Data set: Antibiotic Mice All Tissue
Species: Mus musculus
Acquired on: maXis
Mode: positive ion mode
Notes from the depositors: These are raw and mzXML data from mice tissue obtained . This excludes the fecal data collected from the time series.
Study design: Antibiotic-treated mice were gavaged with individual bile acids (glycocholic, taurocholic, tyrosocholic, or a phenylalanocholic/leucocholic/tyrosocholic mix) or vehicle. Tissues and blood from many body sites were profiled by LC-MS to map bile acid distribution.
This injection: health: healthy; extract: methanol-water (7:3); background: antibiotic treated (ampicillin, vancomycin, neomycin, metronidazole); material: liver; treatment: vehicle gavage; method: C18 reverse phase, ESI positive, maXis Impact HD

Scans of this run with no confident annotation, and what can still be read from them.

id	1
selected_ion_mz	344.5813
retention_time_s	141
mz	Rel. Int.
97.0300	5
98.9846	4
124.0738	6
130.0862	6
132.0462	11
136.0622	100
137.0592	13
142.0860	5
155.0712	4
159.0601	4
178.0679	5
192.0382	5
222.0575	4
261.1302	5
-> Small ions: 142.0860 C7H12NO2+, 137.0592 C8H9O2+, 130.0862 C6H12NO2+.

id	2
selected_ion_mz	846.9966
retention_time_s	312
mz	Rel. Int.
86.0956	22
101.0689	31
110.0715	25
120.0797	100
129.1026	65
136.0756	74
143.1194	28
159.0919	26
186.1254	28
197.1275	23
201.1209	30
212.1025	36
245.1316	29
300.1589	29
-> Small ions: 136.0756 C8H10NO+. Possible markers: 136.0756 (tyrosine immonium).

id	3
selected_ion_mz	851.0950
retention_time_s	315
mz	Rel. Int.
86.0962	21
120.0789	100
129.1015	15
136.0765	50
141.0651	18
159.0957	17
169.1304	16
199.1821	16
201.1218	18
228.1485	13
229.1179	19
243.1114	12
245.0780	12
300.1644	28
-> Small ions: 141.0651 C6H9N2O2+, 129.1015 C6H13N2O+, 86.0962 C5H12N+. Possible markers: 86.0962 (leucine or isoleucine immonium).

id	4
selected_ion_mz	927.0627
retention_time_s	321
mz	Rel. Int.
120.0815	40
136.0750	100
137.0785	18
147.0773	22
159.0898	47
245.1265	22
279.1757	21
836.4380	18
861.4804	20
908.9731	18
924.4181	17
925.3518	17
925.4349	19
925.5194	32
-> Small ions: 136.0750 C8H10NO+. Possible markers: 136.0750 (tyrosine immonium).

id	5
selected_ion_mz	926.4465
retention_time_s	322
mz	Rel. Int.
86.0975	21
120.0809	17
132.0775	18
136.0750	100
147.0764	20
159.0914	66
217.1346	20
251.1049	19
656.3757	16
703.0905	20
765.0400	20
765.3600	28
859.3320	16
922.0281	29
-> Small ions: 159.0914 C10H11N2+, 147.0764 C5H11N2O3+, 136.0750 C8H10NO+. Possible markers: 159.0914 (tryptophan immonium), 136.0750 (tyrosine immonium).

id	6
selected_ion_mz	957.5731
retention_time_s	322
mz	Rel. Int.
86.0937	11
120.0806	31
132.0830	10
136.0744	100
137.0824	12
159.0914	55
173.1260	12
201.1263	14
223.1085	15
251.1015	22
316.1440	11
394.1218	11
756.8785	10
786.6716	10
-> Small ions: 159.0914 C10H11N2+, 120.0806 C8H10N+. Possible markers: 159.0914 (tryptophan immonium), 120.0806 (phenylalanine immonium).

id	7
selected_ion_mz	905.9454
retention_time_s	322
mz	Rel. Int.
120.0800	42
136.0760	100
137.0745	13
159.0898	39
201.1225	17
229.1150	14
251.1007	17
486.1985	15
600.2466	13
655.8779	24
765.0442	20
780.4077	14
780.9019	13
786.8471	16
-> Small ions: 120.0800 C8H10N+. Possible markers: 120.0800 (phenylalanine immonium).

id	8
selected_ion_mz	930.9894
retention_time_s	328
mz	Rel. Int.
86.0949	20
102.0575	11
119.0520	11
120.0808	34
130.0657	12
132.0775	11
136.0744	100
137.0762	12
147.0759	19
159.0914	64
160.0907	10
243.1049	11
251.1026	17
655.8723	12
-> Small ions: 159.0914 C10H11N2+, 147.0759 C5H11N2O3+, 120.0808 C8H10N+. Possible markers: 159.0914 (tryptophan immonium), 120.0808 (phenylalanine immonium).

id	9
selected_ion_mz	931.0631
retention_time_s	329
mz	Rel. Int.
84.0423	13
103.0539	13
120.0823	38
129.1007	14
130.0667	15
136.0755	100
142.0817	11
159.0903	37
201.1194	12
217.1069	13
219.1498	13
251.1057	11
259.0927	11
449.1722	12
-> Small ions: 136.0755 C8H10NO+, 103.0539 C8H7+. Possible markers: 136.0755 (tyrosine immonium).

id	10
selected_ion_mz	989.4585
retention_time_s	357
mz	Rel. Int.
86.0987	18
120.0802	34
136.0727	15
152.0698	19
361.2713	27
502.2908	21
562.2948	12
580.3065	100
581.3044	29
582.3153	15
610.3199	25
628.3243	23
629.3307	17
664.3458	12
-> Small ions: 152.0698 C8H10NO2+, 120.0802 C8H10N+. Possible markers: 120.0802 (phenylalanine immonium).

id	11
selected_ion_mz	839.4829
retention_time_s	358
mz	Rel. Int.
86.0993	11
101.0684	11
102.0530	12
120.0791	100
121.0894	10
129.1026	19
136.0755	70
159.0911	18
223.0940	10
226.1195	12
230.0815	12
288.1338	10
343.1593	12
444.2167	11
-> Small ions: 159.0911 C10H11N2+, 136.0755 C8H10NO+. Possible markers: 159.0911 (tryptophan immonium), 136.0755 (tyrosine immonium).

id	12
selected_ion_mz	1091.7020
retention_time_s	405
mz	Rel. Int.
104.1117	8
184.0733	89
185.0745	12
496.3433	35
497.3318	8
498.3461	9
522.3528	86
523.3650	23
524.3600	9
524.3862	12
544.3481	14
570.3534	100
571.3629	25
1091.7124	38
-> The ion is C56H105N2O14P2+. Another ion of the same compound would help confirm this. Much of the strong signal is not assigned to this ion.

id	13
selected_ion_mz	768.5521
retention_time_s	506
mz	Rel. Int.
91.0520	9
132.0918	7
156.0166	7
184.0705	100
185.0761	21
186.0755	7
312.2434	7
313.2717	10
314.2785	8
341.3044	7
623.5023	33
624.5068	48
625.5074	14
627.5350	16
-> The ion is C43H79NO8P+.

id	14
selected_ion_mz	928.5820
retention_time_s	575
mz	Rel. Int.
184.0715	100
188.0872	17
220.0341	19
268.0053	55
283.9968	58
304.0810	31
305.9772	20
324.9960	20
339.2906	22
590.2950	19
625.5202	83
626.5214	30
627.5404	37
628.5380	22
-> Not annotated.

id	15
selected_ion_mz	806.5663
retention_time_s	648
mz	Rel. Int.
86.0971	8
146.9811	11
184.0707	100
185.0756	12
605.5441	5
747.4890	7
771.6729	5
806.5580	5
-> Best ion formula, uncertain: C46H81NO8P+. This scan alone may not settle the call.
